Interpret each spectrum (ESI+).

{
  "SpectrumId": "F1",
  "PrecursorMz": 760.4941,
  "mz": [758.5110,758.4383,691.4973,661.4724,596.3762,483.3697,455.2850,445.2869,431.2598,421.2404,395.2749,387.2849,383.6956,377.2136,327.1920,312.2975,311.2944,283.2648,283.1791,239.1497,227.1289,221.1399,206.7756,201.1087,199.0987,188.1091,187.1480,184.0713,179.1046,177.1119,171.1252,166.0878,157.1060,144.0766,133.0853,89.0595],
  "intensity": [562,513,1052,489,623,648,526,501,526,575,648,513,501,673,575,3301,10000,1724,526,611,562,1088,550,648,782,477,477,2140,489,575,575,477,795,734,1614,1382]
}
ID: Small ions: 144.0766 C5H10N3O2+, 89.0595 C4H9O2+. Elutes at 448 s.

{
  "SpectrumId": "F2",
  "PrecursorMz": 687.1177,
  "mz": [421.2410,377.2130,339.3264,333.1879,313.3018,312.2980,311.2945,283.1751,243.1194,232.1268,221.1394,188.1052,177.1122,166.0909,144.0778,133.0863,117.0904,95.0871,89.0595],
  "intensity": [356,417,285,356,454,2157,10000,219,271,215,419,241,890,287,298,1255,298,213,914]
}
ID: Small ions: 133.0863 C6H13O3+, 89.0595 C4H9O2+. Elutes at 450 s.

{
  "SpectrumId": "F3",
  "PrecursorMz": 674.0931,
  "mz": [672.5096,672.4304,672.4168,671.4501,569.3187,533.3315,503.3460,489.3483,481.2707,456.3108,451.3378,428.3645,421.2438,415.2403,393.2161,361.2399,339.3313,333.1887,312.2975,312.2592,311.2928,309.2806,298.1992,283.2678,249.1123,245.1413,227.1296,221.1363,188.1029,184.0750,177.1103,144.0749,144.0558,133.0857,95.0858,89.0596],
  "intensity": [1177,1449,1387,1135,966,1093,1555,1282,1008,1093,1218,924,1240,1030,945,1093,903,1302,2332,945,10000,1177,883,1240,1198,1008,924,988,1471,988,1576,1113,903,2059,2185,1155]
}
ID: Small ions: 95.0858 C7H11+, 89.0596 C4H9O2+. Elutes at 452 s.

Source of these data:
Organism or sample type: Homo sapiens
Acquired on: maXis
Clinical group: transplant recipients, chronic illness
Method: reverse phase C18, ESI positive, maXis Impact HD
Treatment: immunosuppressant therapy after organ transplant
Extract: methanol 100%
Material: hand skin swab
Side: Right
Time: lab visit
Project: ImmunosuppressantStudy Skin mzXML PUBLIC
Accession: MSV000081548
